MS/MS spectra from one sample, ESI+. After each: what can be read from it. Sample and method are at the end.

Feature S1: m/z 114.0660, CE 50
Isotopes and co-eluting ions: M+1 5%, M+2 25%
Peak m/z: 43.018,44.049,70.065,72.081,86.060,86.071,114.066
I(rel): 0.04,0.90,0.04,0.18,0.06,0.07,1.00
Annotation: [M+H]+ of C4H7N3O, probably Creatinine, CN1CC(=O)NC1=N. Likely class: Carboxylic acids and derivatives. Estimated probability 0.87. RT = 687 s.
Possible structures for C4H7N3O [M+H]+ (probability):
- Creatinine, CN1CC(=O)NC1=N, p=87%
- none of these, p=13%
Peaks:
- 43.018 = C2H3O+ (C2H5N3 lost)
- 44.049 = C2H6N+ (C2H2N2O lost)
- 86.071 = C3H8N3+ (CO lost)
- 114.066 = C4H8N3O+ (precursor)

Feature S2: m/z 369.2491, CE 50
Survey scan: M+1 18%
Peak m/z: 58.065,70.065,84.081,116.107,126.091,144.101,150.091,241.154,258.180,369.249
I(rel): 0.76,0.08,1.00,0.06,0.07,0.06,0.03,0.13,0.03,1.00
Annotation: Best ion formula, uncertain: C18H33N4O4+. Estimated probability 0.77. RT = 687 s.
Peaks:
- 58.065 = C3H8N+
- 70.065 = C4H8N+
- 84.081 = C5H10N+
- 116.107 = C6H14NO+
- 126.091 = C7H12NO+
- 144.101 = C7H14NO2+
- 241.154 = C12H21N2O3+
- 369.249 = C18H33N4O4+ (precursor)

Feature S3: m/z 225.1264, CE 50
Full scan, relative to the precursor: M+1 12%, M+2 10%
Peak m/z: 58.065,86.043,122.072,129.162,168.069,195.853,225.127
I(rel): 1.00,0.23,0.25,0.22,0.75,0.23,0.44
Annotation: The ion is C8H21N2O3S+. This scan alone may not settle the call. Estimated probability 0.97. RT = 690 s.
Possible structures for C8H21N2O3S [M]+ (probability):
- 3-aminopropyl-dimethyl-(3-sulfopropyl)azanium, C[N+](C)(CCCN)CCCS(=O)(=O)O, p=30%
- none of these, p=70%
Peaks:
- 58.065 = C3H8N+
- 122.072 = C8H10O+•
- 168.069 = C5H14NO3S+ (C3H7N lost)
- 225.127 = C8H21N2O3S+ (precursor)

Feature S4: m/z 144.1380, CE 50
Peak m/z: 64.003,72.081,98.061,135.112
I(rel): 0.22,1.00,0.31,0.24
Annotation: C8H18NO+; most likely C8H17NO as [M+H]+. No structure assigned. Estimated probability 0.73. The spectrum may be mixed. RT = 692 s.
Peaks:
- 72.081 = C4H10N+ (C4H8O lost)

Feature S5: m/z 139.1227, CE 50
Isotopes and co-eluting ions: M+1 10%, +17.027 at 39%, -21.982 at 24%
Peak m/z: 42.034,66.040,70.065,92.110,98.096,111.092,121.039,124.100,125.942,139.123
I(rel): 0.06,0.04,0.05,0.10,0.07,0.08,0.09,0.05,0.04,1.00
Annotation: The ion is C8H15N2+. Estimated probability 1.00. RT = 692 s.
Peaks:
- 42.034 = C2H4N+ (C6H11N lost)
- 70.065 = C4H8N+ (C4H7N lost)
- 98.096 = C6H12N+ (C2H3N lost)
- 111.092 = C6H11N2+ (C2H4 lost)
- 139.123 = C8H15N2+ (precursor)

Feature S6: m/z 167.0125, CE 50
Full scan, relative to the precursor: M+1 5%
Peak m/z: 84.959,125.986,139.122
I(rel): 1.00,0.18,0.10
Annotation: Reads as calcium adduct ion (CaC5H7N2O2+). This scan alone may not settle the call. Estimated probability 0.87. RT = 686 s

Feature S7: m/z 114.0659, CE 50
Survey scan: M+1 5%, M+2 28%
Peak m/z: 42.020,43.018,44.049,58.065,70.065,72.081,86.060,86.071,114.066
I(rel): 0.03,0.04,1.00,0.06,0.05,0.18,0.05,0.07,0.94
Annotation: [M+H]+ of C4H7N3O, probably Creatinine, CN1CC(=O)NC1=N. Likely class: Carboxylic acids and derivatives. Estimated probability 0.87. RT = 692 s.
Possible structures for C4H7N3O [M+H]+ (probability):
- Creatinine, CN1CC(=O)NC1=N, p=87%
- none of these, p=13%
Peaks:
- 43.018 = C2H3O+ (C2H5N3 lost)
- 44.049 = C2H6N+ (C2H2N2O lost)
- 58.065 = C3H8N+ (CN2O lost)
- 86.071 = C3H8N3+ (CO lost)
- 114.066 = C4H8N3O+ (precursor)

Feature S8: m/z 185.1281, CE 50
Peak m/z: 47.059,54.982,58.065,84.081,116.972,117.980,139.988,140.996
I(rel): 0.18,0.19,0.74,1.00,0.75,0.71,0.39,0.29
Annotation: Reads as multiply charged ion. This ion alone may not settle the call. Estimated probability 0.90. The spectrum may be mixed. RT = 692 s

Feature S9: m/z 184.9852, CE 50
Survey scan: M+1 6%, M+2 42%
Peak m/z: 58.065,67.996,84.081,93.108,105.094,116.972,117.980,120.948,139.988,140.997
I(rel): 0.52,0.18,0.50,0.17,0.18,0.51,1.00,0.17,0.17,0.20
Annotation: Reads as inorganic or metal-containing ion. This scan alone may not settle the call. Estimated probability 0.78. RT = 689 s

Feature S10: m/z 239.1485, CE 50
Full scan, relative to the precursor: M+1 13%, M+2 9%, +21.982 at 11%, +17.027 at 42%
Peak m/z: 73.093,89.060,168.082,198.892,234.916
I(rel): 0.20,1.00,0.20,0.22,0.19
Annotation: [M+H]+ of C10H22O6; best candidate, uncertain: pentaethylene glycol, OCCOCCOCCOCCOCCO. Estimated probability 0.52. RT = 689 s.
Possible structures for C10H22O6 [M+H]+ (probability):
- pentaethylene glycol, OCCOCCOCCOCCOCCO, p=52%
- none of these, p=48%
Peaks:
- 89.060 = C4H9O2+

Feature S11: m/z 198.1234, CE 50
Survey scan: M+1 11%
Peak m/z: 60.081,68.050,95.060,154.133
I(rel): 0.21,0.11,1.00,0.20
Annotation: [M+H]+ of C9H15N3O2, probably Hercynine, C[N+](C)(C)C(Cc1cnc[nH]1)C(=O)[O-]. Likely class: Carboxylic acids and derivatives. Estimated probability 0.71. RT = 690 s.
Possible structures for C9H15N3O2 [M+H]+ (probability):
- Hercynine, C[N+](C)(C)C(Cc1cnc[nH]1)C(=O)[O-], p=71%
- none of these, p=29%
Peaks:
- 60.081 = C3H10N+ protonated trimethylamine
- 68.050 = C4H6N+
- 95.060 = C5H7N2+
- 154.133 = C8H16N3+ (CO2 lost)

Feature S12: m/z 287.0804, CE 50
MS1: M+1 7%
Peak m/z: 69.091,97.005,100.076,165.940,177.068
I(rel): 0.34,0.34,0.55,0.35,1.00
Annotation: [M+H]+ of C9H20O6P2; best candidate, uncertain: CCC1(COP(C)(=O)OC)COP(C)(=O)OC1. This scan alone may not settle the call. Estimated probability 0.65. RT = 689 s.
Possible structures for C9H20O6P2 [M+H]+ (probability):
- CCC1(COP(C)(=O)OC)COP(C)(=O)OC1, p=65%
- none of these, p=35%
Peaks:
- 97.005 = CH6O3P+
- 177.068 = C7H14O3P+

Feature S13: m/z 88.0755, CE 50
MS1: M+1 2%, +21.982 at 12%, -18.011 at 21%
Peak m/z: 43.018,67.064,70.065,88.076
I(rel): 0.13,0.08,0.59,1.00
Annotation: C4H10NO+; most likely C4H9NO as [M+H]+. No structure assigned. Estimated probability 0.86. RT = 691 s.
Possible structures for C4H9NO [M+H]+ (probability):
- 2-(1-Aziridinyl)ethanol, OCCN1CC1, p=17%
- none of these, p=83%
Peaks:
- 43.018 = C2H3O+ (C2H7N lost)
- 70.065 = C4H8N+ (H2O lost)
- 88.076 = C4H10NO+ (precursor)

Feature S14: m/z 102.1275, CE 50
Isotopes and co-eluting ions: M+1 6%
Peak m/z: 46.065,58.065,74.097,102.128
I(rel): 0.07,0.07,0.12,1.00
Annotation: [M+H]+ of C6H15N, probably Triethylamine, CCN(CC)CC. Likely class: Organonitrogen compounds. Estimated probability 0.71. RT = 687 s.
Possible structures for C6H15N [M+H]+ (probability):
- Triethylamine, CCN(CC)CC, p=71%
- none of these, p=29%
Peaks:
- 46.065 = C2H8N+ (C4H8 lost)
- 58.065 = C3H8N+ (C3H8 lost)
- 74.097 = C4H12N+ (C2H4 lost)
- 102.128 = C6H16N+ (precursor)

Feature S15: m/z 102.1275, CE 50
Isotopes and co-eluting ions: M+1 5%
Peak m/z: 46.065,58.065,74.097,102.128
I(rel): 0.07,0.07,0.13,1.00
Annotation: [M+H]+ of C6H15N, probably Triethylamine, CCN(CC)CC. Estimated probability 0.71. RT = 692 s.
Possible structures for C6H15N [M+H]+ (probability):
- Triethylamine, CCN(CC)CC, p=71%
- none of these, p=29%
Peaks:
- 46.065 = C2H8N+ (C4H8 lost)
- 58.065 = C3H8N+ (C3H8 lost)
- 74.097 = C4H12N+ (C2H4 lost)
- 102.128 = C6H16N+ (precursor)

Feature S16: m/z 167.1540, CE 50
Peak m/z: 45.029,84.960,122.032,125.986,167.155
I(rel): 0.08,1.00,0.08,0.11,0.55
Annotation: Best ion formula, uncertain: C10H19N2+. Some main peaks are unassigned, so the spectrum may be mixed. The spectrum may be mixed. RT = 690 s

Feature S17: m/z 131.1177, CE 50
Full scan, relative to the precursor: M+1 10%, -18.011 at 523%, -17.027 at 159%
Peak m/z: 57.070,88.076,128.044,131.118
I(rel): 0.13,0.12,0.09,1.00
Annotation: C6H15N2O+; most likely C6H14N2O as [M+H]+. No structure assigned. Estimated probability 0.80. RT = 689 s.
Peaks:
- 57.070 = C4H9+ (C2H6N2O lost)
- 88.076 = C4H10NO+ (C2H5N lost)
- 131.118 = C6H15N2O+ (precursor)

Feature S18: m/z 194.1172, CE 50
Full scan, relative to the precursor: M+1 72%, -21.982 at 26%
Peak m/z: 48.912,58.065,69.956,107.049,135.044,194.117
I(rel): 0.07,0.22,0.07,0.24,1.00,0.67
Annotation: Neutral losses: C3H9N to 135.044. Low-mass fragments fit 107.049 C7H7O+, 58.065 C3H8N+. No confident formula. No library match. RT = 686 s

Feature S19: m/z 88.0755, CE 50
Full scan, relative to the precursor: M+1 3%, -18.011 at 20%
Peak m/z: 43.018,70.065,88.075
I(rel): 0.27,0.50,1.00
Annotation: C4H10NO+; most likely C4H9NO as [M+H]+. No structure assigned. Estimated probability 0.88. RT = 686 s.
Possible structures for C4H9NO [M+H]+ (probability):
- Dimethylacetamide, CC(=O)N(C)C, p=12%
- 3-aminobutan-2-one, CC(=O)C(C)N, p=7%
- pyrrolidin-3-ol, OC1CCNC1, p=4%
- 2-(1-Aziridinyl)ethanol, OCCN1CC1, p=3%
- none of these, p=74%
Peaks:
- 43.018 = C2H3O+ (C2H7N lost)
- 70.065 = C4H8N+ (H2O lost)
- 88.075 = C4H10NO+ (precursor)

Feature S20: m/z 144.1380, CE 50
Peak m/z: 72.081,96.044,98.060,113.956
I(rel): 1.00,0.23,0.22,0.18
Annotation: C8H18NO+; most likely C8H17NO as [M+H]+. No structure assigned. Estimated probability 0.71. The spectrum may be mixed. RT = 686 s.
Peaks:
- 72.081 = C4H10N+ (C4H8O lost)

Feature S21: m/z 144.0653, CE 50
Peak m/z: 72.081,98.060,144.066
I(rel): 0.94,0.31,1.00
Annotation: C6H10NO3+; most likely C6H9NO3 as [M+H]+. No structure assigned. Estimated probability 0.88. The spectrum may be mixed. RT = 689 s.
Possible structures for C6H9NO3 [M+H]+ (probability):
- Trimethadione, CN1C(=O)OC(C)(C)C1=O, p=23%
- none of these, p=77%
Peaks:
- 72.081 = C4H10N+ (C2O3 lost)
- 98.060 = C5H8NO+ (CH2O2 lost)
- 144.066 = C6H10NO3+ (precursor)

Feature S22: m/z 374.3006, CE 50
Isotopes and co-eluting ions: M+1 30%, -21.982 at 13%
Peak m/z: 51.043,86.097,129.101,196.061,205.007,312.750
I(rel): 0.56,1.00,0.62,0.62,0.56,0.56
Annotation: Best ion formula, uncertain: C19H40N3O4+. This scan alone may not settle the call. RT = 689 s

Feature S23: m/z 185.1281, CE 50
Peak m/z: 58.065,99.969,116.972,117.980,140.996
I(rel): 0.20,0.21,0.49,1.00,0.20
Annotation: The ion is C9H17N2O2+. This scan alone may not settle the call. Some main peaks are unassigned, so the spectrum may be mixed. The spectrum may be mixed. RT = 687 s

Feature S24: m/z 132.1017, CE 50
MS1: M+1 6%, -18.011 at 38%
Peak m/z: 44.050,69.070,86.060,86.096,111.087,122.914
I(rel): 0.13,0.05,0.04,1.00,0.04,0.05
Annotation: [M+H]+ of C6H13NO2; probably Leucine, CC(C)CC(N)C(=O)O or a near isomer. Likely class: Carboxylic acids and derivatives. Estimated probability 0.82. RT = 687 s.
Possible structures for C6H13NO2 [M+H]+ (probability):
- Leucine, CC(C)CC(N)C(=O)O, p=82%
- none of these, p=18%
Peaks:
- 44.050 = C2H6N+ (C4H8O2 lost)
- 69.070 = C5H9+ (CH5NO2 lost)
- 86.096 = C5H12N+ (CH2O2 lost)

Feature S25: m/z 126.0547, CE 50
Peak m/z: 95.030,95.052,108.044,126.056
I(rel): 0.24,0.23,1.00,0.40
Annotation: C6H8NO2+; most likely C6H7NO2 as [M+H]+. No structure assigned. Estimated probability 0.80. The spectrum may be mixed. RT = 687 s.
Peaks:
- 108.044 = C6H6NO+ (H2O lost)
- 126.056 = C6H8NO2+ (precursor)

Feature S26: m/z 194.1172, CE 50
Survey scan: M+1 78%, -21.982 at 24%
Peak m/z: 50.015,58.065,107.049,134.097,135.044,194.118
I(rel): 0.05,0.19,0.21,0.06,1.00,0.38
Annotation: Neutral losses: C3H9N to 135.044. Low-mass fragments fit 107.049 C7H7O+, 58.065 C3H8N+. No confident formula. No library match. RT = 691 s

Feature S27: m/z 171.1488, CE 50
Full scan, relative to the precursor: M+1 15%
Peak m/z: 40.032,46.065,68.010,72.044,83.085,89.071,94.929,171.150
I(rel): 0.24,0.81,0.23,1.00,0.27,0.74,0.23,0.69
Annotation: [M+H]+ of C9H18N2O, probably 3-Cyclohexyl-1,1-dimethylurea, CN(C)C(=O)NC1CCCCC1. Likely class: Organic carbonic acids and derivatives. Estimated probability 0.89. RT = 692 s.
Possible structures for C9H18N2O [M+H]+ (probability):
- 3-Cyclohexyl-1,1-dimethylurea, CN(C)C(=O)NC1CCCCC1, p=89%
- none of these, p=11%
Peaks:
- 46.065 = C2H8N+
- 72.044 = C3H6NO+ (C6H13N lost)
- 83.085 = C6H11+ from *C1CCCCC1
- 89.071 = C3H9N2O+ (C6H10 lost)
- 171.150 = C9H19N2O+ (precursor)

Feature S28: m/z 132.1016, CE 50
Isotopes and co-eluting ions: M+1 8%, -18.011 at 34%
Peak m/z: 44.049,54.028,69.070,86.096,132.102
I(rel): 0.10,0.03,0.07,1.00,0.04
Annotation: [M+H]+ of C6H13NO2; probably Leucine, CC(C)CC(N)C(=O)O or a near isomer. Likely class: Carboxylic acids and derivatives. Estimated probability 0.82. RT = 692 s.
Possible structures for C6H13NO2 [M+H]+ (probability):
- Leucine, CC(C)CC(N)C(=O)O, p=82%
- none of these, p=18%
Peaks:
- 44.049 = C2H6N+ (C4H8O2 lost)
- 69.070 = C5H9+ (CH5NO2 lost)
- 86.096 = C5H12N+ (CH2O2 lost)
- 132.102 = C6H14NO2+ (precursor)

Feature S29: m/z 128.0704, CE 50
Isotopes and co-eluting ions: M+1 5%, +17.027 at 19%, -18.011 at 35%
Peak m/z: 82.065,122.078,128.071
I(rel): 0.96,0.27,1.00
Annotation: The ion is C6H10NO2+. This scan alone may not settle the call. Estimated probability 0.98. RT = 691 s.
Possible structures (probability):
- O=C(O)C1=NCCCC1 as [M+H]+, p=28%
- Isoguvacine, O=C(O)C1=CCNCC1 as [M+H]+, p=6%
- O=C(O)C1CCC(O)CN1 as [M+H-H2O]+, p=4%
- 4-Methylene-proline, C=C1CNC(C(=O)O)C1 as [M+H]+, p=4%
- none of these, p=58%
Peaks:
- 82.065 = C5H8N+ (CH2O2 lost)
- 128.071 = C6H10NO2+ (precursor)

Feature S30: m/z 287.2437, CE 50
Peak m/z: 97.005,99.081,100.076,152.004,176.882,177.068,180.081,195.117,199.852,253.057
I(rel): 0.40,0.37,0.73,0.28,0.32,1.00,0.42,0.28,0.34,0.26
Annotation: Best ion formula, uncertain: C14H31N4O2+. Some main peaks are unassigned, so the spectrum may be mixed. The spectrum may be mixed. RT = 687 s

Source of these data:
Species: Homo sapiens (uninfected)
Instrument: Thermo Orbitrap Exploris 240
Health: uninfected
Material: red blood cells
Treatment: vehicle (DMSO)
Time: 12 h
Run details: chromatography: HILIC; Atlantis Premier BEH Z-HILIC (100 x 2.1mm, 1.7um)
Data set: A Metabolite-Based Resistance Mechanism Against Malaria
